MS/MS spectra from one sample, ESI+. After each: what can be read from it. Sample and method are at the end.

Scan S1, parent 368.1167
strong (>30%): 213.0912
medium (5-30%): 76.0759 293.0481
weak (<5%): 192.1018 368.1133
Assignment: Best ion formula, uncertain: C17H20NO8+. What was isolated is the M+2 isotope of that ion. Estimated probability 0.60. Energy setting: 15.

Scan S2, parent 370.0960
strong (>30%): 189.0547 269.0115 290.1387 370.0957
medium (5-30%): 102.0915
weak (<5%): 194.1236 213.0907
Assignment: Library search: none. Ranked ion formulas (unconfirmed): C16H20NO7S+ (score 0.68, explains 85%). Assuming C16H20NO7S+: main product ions: 290.1387 C16H20NO4+, 269.0115 C11H9O6S+, 189.0547 C11H9O3+, 102.0915 C5H12NO+. Neutral losses: SO3 to 290.1387. Energy setting: 20.

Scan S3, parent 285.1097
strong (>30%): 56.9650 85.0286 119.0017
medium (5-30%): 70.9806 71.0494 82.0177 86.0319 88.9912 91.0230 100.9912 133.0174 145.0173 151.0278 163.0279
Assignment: Probably not a sample metabolite as such: calcium adduct ion, CaC8H23NO7+. Estimated probability 0.59. Energy setting: 60.

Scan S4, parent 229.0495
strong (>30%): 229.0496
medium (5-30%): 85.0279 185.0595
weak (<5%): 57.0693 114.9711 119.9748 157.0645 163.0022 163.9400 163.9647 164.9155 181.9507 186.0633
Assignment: Best ion formula, uncertain: C13H9O4+. Energy setting: 20.

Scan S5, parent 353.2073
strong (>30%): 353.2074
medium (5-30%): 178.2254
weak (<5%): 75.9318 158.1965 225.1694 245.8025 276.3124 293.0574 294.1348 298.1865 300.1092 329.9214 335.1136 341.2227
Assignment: Best ion formula, uncertain: C18H29N2O5+. A better scan would help confirm this. Energy setting: 10.

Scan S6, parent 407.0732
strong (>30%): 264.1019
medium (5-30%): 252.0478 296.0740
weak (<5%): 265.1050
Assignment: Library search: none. Ranked ion formulas (unconfirmed): C18H19N2O5S2+ (score 0.61, explains 90%). The first would be C18H18N2O5S2 as [M+H]+. Assuming C18H19N2O5S2+: fragment formulas: 296.0740 C17H14NO2S+, 264.1019 C17H14NO2+, 252.0478 C15H10NOS+. Energy setting: 50.

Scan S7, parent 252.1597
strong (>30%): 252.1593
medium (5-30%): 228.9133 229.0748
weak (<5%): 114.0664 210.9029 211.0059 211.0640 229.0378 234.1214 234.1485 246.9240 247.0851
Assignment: The ion is C14H22NO3+. A better scan would help confirm this. Energy setting: 10.

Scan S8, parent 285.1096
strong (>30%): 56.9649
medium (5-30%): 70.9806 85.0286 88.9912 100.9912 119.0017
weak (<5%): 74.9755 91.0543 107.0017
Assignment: Probably not a sample metabolite as such: calcium adduct ion, CaC8H23NO7+. Estimated probability 0.59. Energy setting: 80.

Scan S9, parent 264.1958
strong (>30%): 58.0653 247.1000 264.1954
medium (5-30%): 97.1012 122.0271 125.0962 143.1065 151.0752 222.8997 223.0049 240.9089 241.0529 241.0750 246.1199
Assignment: Ion C16H26NO2+, likely [M+H]+ of C16H25NO2; structure open. Estimated probability 0.86. Energy setting: 15.
Peaks: 264.1954 C16H26NO2+ precursor | 151.0752 C9H11O2+ | 143.1065 C8H15O2+ | 125.0962 C8H13O+ | 97.1012 C7H13+ | 58.0653 C3H8N+

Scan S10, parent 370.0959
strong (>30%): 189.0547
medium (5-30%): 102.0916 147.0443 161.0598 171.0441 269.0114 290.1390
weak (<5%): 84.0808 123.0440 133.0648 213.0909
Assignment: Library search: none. Ranked ion formulas (unconfirmed): C16H20NO7S+ (score 0.83, explains 100%); C19H17ClN3O3+ (score 0.16, explains 94%). The first would be C16H19NO7S as [M+H]+. Assuming C16H20NO7S+: assigned ions: 290.1390 C16H20NO4+, 269.0114 C11H9O6S+, 189.0547 C11H9O3+, 171.0441 C11H7O2+, 161.0598 C10H9O2+, 147.0443 C9H7O2+, 102.0916 C5H12NO+, 84.0808 C5H10N+. Energy setting: 40.

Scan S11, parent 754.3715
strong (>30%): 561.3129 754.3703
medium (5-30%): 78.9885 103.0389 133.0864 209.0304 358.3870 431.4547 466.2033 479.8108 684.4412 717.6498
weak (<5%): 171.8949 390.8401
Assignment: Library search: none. No formula scored well. By mass alone: 133.0864 C6H13O3+, 103.0389 C4H7O3+. Energy setting: 10.

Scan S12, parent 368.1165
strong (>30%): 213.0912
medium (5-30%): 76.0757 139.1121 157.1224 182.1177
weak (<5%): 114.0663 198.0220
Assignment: Best ion formula, uncertain: C17H20NO8+. What was isolated is the M+2 isotope of that ion. Estimated probability 0.57. Energy setting: 30.

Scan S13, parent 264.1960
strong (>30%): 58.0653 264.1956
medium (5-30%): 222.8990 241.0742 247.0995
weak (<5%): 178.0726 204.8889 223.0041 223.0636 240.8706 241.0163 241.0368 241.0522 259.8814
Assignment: [M+H]+ of C16H25NO2; a weak lead is Tramadol, COc1cccc(C2(O)CCCCC2CN(C)C)c1 or something close to it. Estimated probability 0.59. Energy setting: 10.
Candidates for C16H25NO2 [M+H]+, with the chance of each: Tramadol, COc1cccc(C2(O)CCCCC2CN(C)C)c1 0.43 | Desvenlafaxine, CN(C)CC(c1ccc(O)cc1)C1(O)CCCCC1 0.15 | CC1CCCC(CN(C)C)C1(O)c1cccc(O)c1 0.05 | CC1CCC(CN(C)C)C(O)(c2cccc(O)c2)C1 0.03 | other 0.34
Peaks: 264.1956 C16H26NO2+ precursor | 58.0653 C3H8N+

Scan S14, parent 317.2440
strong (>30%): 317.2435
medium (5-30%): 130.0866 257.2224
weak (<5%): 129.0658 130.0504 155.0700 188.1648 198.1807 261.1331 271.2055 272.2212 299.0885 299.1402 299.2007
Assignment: Best ion formula, uncertain: C16H33N2O4+. Estimated probability 0.51. Energy setting: 15.
Peaks: 317.2435 C16H33N2O4+ precursor | 257.2224 C14H29N2O2+ loss of C2H4O2 | 188.1648 C10H22NO2+ | 155.0700 C8H11O3+ | 130.0866 C6H12NO2+ | 130.0504 C5H8NO3+ | 129.0658 C5H9N2O2+

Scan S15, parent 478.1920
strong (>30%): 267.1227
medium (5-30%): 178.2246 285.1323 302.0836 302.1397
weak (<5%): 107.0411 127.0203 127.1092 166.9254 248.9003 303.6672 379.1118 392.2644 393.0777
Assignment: Ion C20H32NO12+, likely [M+NH4]+ of C20H28O12; structure open. A better scan would help confirm this. Estimated probability 0.92. Energy setting: 10.
Peaks: 302.1397 C17H20NO4+ | 267.1227 C14H19O5+

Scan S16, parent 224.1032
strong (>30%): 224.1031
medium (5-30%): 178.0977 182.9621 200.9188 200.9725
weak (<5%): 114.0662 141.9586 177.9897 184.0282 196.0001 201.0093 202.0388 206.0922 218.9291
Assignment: Best ion formula, uncertain: C10H14N3O3+. Energy setting: 10.

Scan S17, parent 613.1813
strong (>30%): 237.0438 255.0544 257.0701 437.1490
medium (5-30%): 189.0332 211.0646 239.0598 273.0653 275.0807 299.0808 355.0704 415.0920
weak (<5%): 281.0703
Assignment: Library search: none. Ranked ion formulas (unconfirmed): C25H33N4O12S+ (score 0.09, explains 100%). Neutral losses: C6H8O6 to 437.1490. Energy setting: 30.

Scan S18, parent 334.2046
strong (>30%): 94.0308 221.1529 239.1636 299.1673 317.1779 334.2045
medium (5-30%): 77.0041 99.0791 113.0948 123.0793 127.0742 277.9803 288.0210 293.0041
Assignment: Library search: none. No formula scored well. Neutral losses: NH3 to 317.1779, H2O + NH3 to 299.1673. Energy setting: 20.

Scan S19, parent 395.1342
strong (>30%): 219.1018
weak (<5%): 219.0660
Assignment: Best ion formula, uncertain: C19H23O9+. Estimated probability 0.68. Energy setting: 30.
Peaks: 219.1018 C13H15O3+

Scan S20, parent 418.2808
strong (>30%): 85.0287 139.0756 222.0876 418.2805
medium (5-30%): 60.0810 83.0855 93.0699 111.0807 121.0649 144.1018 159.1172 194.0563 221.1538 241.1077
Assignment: Tentatively the lipid CAR 14:1;O3 (C21H39NO7, [M+H]+). Estimated probability 0.73. Energy setting: 30.
Peaks: 418.2805 C21H40NO7+ precursor | 221.1538 C14H21O2+ | 159.1172 C12H15+ | 144.1018 C7H14NO2+ | 139.0756 C8H11O2+ | 121.0649 C8H9O+ | 111.0807 C7H11O+ | 93.0699 C7H9+ | 85.0287 C4H5O2+ | 83.0855 C6H11+ | 60.0810 C3H10N+

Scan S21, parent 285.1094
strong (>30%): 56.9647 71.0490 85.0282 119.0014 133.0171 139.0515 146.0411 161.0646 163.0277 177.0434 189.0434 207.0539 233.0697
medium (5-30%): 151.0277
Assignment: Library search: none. No formula scored well. Neutral losses: C6H10O4 to 139.0515. By mass alone: 85.0282 C4H5O2+, 71.0490 C4H7O+. Energy setting: 50.

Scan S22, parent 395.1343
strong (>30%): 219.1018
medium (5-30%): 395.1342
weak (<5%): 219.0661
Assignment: Best ion formula, uncertain: C19H23O9+. Estimated probability 0.68. Energy setting: 25.
Peaks: 395.1342 C19H23O9+ precursor | 219.1018 C13H15O3+

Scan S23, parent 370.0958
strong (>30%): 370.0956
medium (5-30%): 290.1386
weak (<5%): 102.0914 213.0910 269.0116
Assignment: Best ion formula, uncertain: C16H20NO7S+. Estimated probability 0.64. Energy setting: 10.
Peaks: 370.0956 C16H20NO7S+ precursor | 290.1386 C16H20NO4+ loss of SO3 | 269.0116 C11H9O6S+ | 213.0910 C14H13O2+ | 102.0914 C5H12NO+

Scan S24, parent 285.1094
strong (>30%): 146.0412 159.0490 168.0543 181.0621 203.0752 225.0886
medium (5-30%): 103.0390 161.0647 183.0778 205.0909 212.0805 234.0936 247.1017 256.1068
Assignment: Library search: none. No formula scored well. Neutral losses: C2H4O2 to 225.0886. By mass alone: 103.0390 C4H7O3+. Energy setting: 25.

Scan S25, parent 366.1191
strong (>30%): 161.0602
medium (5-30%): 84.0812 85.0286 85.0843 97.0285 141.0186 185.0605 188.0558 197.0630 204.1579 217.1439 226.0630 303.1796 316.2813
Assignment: Best ion formula, uncertain: C17H20NO8+. Estimated probability 0.89. Energy setting: 30.
Peaks: 226.0630 C14H10O3+• | 188.0558 C7H10NO5+ | 185.0605 C12H9O2+ | 161.0602 C10H9O2+ | 141.0186 C6H5O4+ | 97.0285 C5H5O2+ | 85.0286 C4H5O2+ | 84.0812 C5H10N+

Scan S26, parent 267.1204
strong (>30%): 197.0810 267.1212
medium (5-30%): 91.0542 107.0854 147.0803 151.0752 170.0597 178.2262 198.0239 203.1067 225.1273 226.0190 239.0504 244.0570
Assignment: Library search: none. No formula scored well. By mass alone: 107.0854 C8H11+, 91.0542 C7H7+. Energy setting: 30.

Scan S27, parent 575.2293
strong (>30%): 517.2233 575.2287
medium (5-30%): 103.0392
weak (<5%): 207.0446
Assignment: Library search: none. Ranked ion formulas (unconfirmed): C33H35O9+ (score 0.26, explains 100%). By mass alone: 103.0392 C4H7O3+. Energy setting: 40.

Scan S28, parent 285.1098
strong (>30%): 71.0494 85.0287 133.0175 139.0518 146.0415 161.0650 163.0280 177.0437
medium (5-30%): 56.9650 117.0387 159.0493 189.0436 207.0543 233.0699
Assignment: Best ion formula, uncertain: C15H18NaO4+. May be an in-source fragment. Some main peaks are unassigned, so the spectrum may be mixed. Energy setting: 40.

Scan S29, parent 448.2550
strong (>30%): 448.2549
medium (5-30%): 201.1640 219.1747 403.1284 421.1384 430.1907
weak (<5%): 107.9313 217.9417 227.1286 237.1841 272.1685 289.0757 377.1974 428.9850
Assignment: Best ion formula, uncertain: C21H38NO9+. A better scan would help confirm this. Energy setting: 15.

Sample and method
Study organism: Homo sapiens
Study: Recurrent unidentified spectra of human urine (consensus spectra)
